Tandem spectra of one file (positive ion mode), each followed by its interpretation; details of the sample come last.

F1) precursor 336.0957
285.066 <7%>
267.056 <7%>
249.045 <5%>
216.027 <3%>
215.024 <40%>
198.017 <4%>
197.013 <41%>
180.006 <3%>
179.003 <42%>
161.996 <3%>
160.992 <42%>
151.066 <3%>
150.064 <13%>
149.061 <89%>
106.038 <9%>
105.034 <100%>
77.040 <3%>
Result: Likely calcium adduct ion: CaC11H22NO8+. Elutes at 369 s.

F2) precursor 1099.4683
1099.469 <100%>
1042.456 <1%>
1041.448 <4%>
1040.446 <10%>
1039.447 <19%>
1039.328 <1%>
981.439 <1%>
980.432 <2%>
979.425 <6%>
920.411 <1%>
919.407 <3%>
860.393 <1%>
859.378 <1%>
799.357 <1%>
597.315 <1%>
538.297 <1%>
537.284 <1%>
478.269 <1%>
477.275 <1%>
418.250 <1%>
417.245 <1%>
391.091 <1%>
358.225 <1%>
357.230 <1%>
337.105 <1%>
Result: Mass differences fit C2H4O2 to 1039.447, C6H12O6 to 919.407. Elutes at 372 s.

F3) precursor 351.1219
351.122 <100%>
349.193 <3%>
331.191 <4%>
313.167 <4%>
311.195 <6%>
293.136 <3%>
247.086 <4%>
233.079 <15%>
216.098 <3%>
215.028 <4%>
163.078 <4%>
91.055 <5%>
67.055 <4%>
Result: Ion formula C19H20NaO5+; adduct and structure open. This ion alone may not settle the call. Elutes at 380 s.

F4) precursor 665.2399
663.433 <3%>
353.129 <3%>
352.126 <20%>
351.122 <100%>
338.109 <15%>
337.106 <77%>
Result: Formula candidates: C30H42NaO15+ (score 0.09, explains 95%); C27H41N2O17+ (score 0.09, explains 95%). Elutes at 383 s.

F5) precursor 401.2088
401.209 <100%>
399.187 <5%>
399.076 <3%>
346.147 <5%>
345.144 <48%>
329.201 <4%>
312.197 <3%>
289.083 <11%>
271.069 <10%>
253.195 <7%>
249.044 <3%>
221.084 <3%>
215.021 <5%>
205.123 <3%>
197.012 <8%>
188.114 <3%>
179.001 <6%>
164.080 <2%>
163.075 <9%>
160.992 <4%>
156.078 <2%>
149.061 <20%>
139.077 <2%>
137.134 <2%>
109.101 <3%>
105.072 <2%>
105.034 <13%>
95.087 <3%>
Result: Mass differences fit C4H8 to 345.144. Fragments with one fitting formula: 137.134 C10H17+, 95.087 C7H11+. Elutes at 383 s.

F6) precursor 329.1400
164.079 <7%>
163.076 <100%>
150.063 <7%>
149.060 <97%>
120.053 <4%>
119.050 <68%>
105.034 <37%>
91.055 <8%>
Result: Tentatively 2-(2-benzoyloxyethoxy)ethyl 4-methylbenzoate, Cc1ccc(C(=O)OCCOCCOC(=O)c2ccccc2)cc1 (C19H20O5, [M+H]+). Elutes at 384 s.
Peaks:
  m/z 163.076 C10H11O2+
  m/z 149.060 C9H9O2+
  m/z 119.050 C8H7O+
  m/z 105.034 C7H5O+
  m/z 91.055 C7H7+
Possible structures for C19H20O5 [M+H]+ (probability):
  62% 2-(2-benzoyloxyethoxy)ethyl 4-methylbenzoate, Cc1ccc(C(=O)OCCOCCOC(=O)c2ccccc2)cc1
  38% not listed

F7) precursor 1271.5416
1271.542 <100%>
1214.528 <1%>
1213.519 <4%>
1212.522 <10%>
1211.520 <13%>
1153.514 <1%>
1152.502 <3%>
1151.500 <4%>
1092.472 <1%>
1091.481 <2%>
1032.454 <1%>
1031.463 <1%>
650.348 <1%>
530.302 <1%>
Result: Mass differences fit C2H4O2 to 1211.520, C6H12O6 to 1091.481. Elutes at 385 s.

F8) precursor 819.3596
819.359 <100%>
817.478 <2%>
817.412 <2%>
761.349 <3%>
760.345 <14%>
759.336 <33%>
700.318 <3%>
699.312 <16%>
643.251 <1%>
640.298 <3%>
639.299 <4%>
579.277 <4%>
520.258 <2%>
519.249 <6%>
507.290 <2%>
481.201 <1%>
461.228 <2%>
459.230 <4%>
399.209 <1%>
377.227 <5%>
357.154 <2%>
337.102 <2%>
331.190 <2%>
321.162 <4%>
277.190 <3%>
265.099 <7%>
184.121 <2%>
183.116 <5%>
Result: Best ion formula, uncertain: C44H52N4NaO10+. Elutes at 385 s.
Peaks:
  m/z 819.359 precursor
  m/z 759.336 C42H48N4NaO8+ (C2H4O2 lost)

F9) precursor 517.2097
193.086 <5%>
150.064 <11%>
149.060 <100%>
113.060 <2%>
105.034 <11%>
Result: Best ion formula, uncertain: C27H33O10+. Elutes at 388 s.
Peaks:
  m/z 193.086 C11H13O3+
  m/z 149.060 C9H9O2+
  m/z 105.034 C7H5O+

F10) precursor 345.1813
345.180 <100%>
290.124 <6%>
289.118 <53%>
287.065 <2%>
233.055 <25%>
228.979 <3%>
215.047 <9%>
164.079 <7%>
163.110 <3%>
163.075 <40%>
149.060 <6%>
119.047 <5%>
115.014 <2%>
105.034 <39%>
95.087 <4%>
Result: Likely formula C15H31O5P ([M+Na]+, ion C15H31NaO5P+). Likely class: Organic phosphonic acids and derivatives. This scan alone may not settle the call. Elutes at 388 s.
Peaks:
  m/z 345.180 precursor
  m/z 289.118 C11H23NaO5P+ (C4H8 lost)
  m/z 233.055 C7H15NaO5P+
  m/z 215.047 C7H13NaO4P+
  m/z 149.060 C9H9O2+
  m/z 105.034 C7H5O+
  m/z 95.087 C7H11+
Possible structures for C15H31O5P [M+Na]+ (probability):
  33% butyl 3-dibutoxyphosphorylpropanoate, CCCCOC(=O)CCP(=O)(OCCCC)OCCCC
  5% butyl 2-dibutoxyphosphorylpropanoate, CCCCOC(=O)C(C)P(=O)(OCCCC)OCCCC
  62% not listed

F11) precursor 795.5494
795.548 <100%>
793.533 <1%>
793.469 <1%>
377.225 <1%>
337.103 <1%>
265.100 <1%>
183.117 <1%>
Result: Best ion formula, uncertain: C39H80NaO14+. This ion alone may not settle the call. Elutes at 391 s.

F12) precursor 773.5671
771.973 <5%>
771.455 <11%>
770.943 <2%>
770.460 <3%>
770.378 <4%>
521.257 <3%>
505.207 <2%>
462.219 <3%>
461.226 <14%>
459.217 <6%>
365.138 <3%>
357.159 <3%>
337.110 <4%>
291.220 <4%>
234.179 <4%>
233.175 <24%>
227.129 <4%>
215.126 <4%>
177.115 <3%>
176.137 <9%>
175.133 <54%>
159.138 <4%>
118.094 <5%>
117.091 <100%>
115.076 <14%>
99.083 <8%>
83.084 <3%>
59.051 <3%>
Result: Tentatively CC(O)COC(C)COC(C)COC(C)COC(C)COC(C)COC(C)COC(C)COC(C)COC(C)COC(C)COC(C)COC(C)CO (C39H80O14, [M+H]+). Likely class: Organooxygen compounds. Elutes at 393 s.
Peaks:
  m/z 461.226 C18H37O13+
  m/z 233.175 C12H25O4+
  m/z 227.129 C12H19O4+
  m/z 175.133 C9H19O3+
  m/z 117.091 C6H13O2+
  m/z 115.076 C6H11O2+
  m/z 99.083 C6H11O+
Possible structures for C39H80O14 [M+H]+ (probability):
  59% CC(O)COC(C)COC(C)COC(C)COC(C)COC(C)COC(C)COC(C)COC(C)COC(C)COC(C)COC(C)COC(C)CO
  41% not listed

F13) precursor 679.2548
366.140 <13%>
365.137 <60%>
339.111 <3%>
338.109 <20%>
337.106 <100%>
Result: Formula candidates: C40H39O10+ (score 0.15, explains 100%). Elutes at 394 s.

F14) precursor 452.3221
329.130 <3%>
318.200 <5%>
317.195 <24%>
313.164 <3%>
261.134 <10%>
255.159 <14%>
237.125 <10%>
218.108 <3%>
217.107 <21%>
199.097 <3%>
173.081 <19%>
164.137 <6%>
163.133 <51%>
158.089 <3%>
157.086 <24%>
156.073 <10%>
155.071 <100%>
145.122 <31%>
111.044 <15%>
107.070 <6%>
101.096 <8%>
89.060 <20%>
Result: Tentatively Bis[2-(2-butoxyethoxy)ethyl] hexandioate, CCCCOCCOCCOC(=O)CCCCC(=O)OCCOCCOCCCC (C22H42O8, [M+NH4]+). Elutes at 398 s.
Peaks:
  m/z 237.125 C17H17O+
  m/z 217.107 C10H17O5+
  m/z 173.081 C8H13O4+
  m/z 163.133 C8H19O3+
  m/z 157.086 C8H13O3+
  m/z 155.071 C8H11O3+
  m/z 145.122 C8H17O2+
  m/z 111.044 C6H7O2+
  m/z 107.070 C4H11O3+
  m/z 101.096 C6H13O+
  m/z 89.060 C4H9O2+
Possible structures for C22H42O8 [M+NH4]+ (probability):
  66% Bis[2-(2-butoxyethoxy)ethyl] hexandioate, CCCCOCCOCCOC(=O)CCCCC(=O)OCCOCCOCCCC
  5% bis[2-[2-(2-methylpropoxy)ethoxy]ethyl] hexanedioate, CC(C)COCCOCCOC(=O)CCCCC(=O)OCCOCCOCC(C)C
  29% not listed

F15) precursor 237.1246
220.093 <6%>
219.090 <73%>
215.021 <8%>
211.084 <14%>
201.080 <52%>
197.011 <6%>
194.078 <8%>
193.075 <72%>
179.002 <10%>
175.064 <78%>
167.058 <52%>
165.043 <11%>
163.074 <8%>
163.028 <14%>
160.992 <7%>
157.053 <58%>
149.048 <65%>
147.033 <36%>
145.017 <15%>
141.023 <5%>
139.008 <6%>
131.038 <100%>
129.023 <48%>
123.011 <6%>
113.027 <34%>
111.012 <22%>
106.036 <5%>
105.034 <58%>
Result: Formula candidates: C12H17N2O3+ (score 0.36, explains 85%). Elutes at 400 s.

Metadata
MS platform: maXis
This injection: dose: high; material: swab
Study: International Space Station Swab Testing - Maxis
